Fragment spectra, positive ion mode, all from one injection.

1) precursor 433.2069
83.050:7 = C5H7O+
83.086:2
89.024:1
101.060:2
111.044:14 = C6H7O2+
112.048:1
113.060:2
114.092:1
127.076:5 = C7H11O2+
129.055:6 = C6H9O3+
137.060:1
155.070:100
156.074:11
173.081:22
174.084:2
199.097:2
217.107:16 = C10H17O5+
218.111:2
261.133:2
345.154:2
389.180:8 = C18H29O9+ loss of C2H4O
390.184:2
433.206:35 = precursor
ID: [M+H]+ of C20H32O10; best candidate, uncertain: 1,4,7,14,17,20-hexaoxacyclohexacosane-8,13,21,26-tetrone, O=C1CCCCC(=O)OCCOCCOC(=O)CCCCC(=O)OCCOCCO1. (p = 0.67). RT = 1.6 min.
Possible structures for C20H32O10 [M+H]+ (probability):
- 1,4,7,14,17,20-hexaoxacyclohexacosane-8,13,21,26-tetrone, O=C1CCCCC(=O)OCCOCCOC(=O)CCCCC(=O)OCCOCCO1: 0.67
- not listed: 0.33

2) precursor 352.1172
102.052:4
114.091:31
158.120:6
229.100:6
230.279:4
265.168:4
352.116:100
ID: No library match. Candidate ion formulas, none certain: C20H18NO5+ (49% of fragment height). RT = 1.6 min

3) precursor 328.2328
86.097:2
87.045:3
89.060:89 = C4H9O2+
103.040:6 = C4H7O3+
107.071:2
114.092:19
123.093:5
133.086:67 = C6H13O3+ loss of C8H21NO4
134.091:6
135.093:2
139.086:1
149.073:6
150.058:1
158.119:2
175.121:2
176.922:1
177.112:26 = C8H17O4+ loss of C6H17NO3
195.126:6
207.115:5
239.150:3
283.147:4
283.175:100 = C12H27O7+ loss of C2H7N
284.184:17
322.758:1
ID: [M+NH4]+ of C14H30O7; best candidate, uncertain: CCOCCOCCOCCOCCOCCOCCO. Class: Organooxygen compounds. (p = 0.61). RT = 1.6 min.
Possible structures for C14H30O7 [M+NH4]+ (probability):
- CCOCCOCCOCCOCCOCCOCCO: 0.61
- not listed: 0.39

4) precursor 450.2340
83.050:2
100.077:2
101.061:2
111.045:11 = C6H7O2+
113.062:2
114.093:9
127.077:2
129.055:2
137.128:2
155.070:100
156.076:7
158.118:3
173.081:25
182.814:1
217.107:19 = C10H17O5+
218.113:2
236.140:2
241.872:2
261.135:2
318.964:2
337.796:2
345.159:3
389.187:10
390.190:2
433.152:4
433.207:85 = C20H33O10+ loss of NH3
434.210:24
ID: Likely 1,4,7,14,17,20-hexaoxacyclohexacosane-8,13,21,26-tetrone, O=C1CCCCC(=O)OCCOCCOC(=O)CCCCC(=O)OCCOCCO1 (C20H32O10, [M+NH4]+). (p = 0.73). RT = 1.7 min.
Possible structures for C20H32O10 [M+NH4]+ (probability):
- 1,4,7,14,17,20-hexaoxacyclohexacosane-8,13,21,26-tetrone, O=C1CCCCC(=O)OCCOCCOC(=O)CCCCC(=O)OCCOCCO1: 0.73
- not listed: 0.27

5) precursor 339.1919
89.061:1
111.044:4 = C6H7O2+
114.091:3 = C6H12NO+
123.092:6 = C7H11N2+
129.056:1
135.094:4
149.071:7 = C8H9N2O+ loss of C9H18O4
149.107:17 = C9H13N2+ loss of C8H14O5
155.070:9
167.118:4 = C9H15N2O+ loss of C8H12O4
173.081:7
175.089:4
175.125:2
193.097:4 = C10H13N2O2+ loss of C7H14O3
193.134:9 = C11H17N2O+ loss of C6H10O4
205.136:3
211.147:3 = C16H19+ loss of CH8N2O5
215.118:13
215.157:3
216.124:3 = C10H18NO4+ loss of C7H9NO
231.149:4 = C14H19N2O+ loss of C3H8O4
233.128:12 = C13H17N2O2+ loss of C4H10O3
234.135:2 = C10H20NO5+ loss of C7H7N
241.138:2
245.129:4 = C14H17N2O2+ loss of C3H10O3
259.143:7 = C15H19N2O2+ loss of C2H8O3
263.144:2
277.155:4 = C15H21N2O3+ loss of C2H6O2
285.163:2
294.162:2
295.166:2 = C15H23N2O4+ loss of C2H4O
303.170:7 = C17H23N2O3+ loss of 2 H2O
304.178:2
321.181:39 = C17H25N2O4+ loss of H2O
322.184:10
339.191:100 = precursor
ID: C17H27N2O5+; most likely C17H26N2O5 as [M+H]+. No structure assigned. This scan alone may not settle the call. (p = 0.74). RT = 1.7 min

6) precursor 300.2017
84.046:3
87.045:1
89.060:100 = C4H9O2+ from *CCOCCO
90.064:6
106.066:1
107.072:4 = C4H11O3+ from *OCCOCCO
108.069:1
109.076:7
114.092:6
123.092:30
124.097:3
130.050:7
133.086:66 = C6H13O3+ from *CCOCCOCCO
134.089:4
135.055:6
135.093:2
136.063:2
147.078:1
149.071:6
151.098:1
152.084:2
153.102:6
161.072:1
177.112:18
178.116:1
179.084:3
192.105:3
193.100:3
195.126:3
214.062:2
220.099:2
239.149:4
243.085:4
283.147:2
283.175:51 = C12H27O7+ loss of NH3
284.178:10
ID: Likely Hexaethylene glycol, OCCOCCOCCOCCOCCOCCO (C12H26O7, [M+NH4]+). (p = 0.83). RT = 1.6 min.
Possible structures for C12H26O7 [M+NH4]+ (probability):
- Hexaethylene glycol, OCCOCCOCCOCCOCCOCCO: 0.83
- not listed: 0.17

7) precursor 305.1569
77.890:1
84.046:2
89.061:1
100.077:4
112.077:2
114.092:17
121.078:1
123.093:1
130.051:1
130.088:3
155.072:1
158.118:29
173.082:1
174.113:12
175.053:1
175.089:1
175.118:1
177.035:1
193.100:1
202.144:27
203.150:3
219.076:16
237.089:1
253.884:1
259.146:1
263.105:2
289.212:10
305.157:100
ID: Ion formula C12H26NaO7+; adduct and structure open. Another ion of the same compound would help confirm this. Much of the strong signal is not assigned to this ion. RT = 1.6 min

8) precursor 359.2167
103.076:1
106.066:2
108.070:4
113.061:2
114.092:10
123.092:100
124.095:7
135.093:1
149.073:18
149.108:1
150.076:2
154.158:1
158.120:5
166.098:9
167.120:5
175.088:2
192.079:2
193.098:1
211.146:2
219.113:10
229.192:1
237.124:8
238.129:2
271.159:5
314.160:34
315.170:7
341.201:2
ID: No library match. No confident formula. Losses from the precursor: C2H7N to 314.160. Low-mass fragments fit 123.092 C7H11N2+. RT = 1.6 min

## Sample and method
Species: Homo sapiens
Acquired on: Q Exactive
Study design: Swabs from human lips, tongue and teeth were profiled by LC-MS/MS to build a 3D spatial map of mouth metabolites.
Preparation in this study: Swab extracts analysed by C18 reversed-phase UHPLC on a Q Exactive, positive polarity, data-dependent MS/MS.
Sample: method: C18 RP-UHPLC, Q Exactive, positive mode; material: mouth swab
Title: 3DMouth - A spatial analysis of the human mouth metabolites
Keywords: Human, Swab, Mouth, Teeth
Accession: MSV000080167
